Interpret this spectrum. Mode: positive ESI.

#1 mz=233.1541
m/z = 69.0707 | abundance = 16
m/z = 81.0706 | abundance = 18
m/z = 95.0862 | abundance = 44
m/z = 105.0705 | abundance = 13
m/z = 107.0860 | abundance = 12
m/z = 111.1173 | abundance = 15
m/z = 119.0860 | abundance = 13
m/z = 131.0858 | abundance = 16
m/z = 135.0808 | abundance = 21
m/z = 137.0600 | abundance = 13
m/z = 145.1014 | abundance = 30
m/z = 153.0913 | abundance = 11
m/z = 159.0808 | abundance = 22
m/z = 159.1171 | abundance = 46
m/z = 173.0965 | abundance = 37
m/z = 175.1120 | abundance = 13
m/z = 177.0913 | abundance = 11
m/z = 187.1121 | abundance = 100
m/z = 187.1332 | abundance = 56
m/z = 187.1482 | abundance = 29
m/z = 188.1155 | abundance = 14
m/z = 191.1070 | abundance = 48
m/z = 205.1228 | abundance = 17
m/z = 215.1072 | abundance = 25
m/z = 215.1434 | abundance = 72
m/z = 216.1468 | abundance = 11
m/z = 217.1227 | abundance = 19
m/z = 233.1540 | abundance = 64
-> Fragments with one fitting formula: 159.1171 C12H15+, 145.1014 C11H13+, 131.0858 C10H11+, 119.0860 C9H11+, 111.1173 C8H15+, 107.0860 C8H11+, 105.0705 C8H9+, 95.0862 C7H11+, 81.0706 C6H9+, 69.0707 C5H9+. RT = 2118 s

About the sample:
Species: Aspergillus aculeatus
Acquired on: Q Exactive
Dataset: FAC-MS A terreus
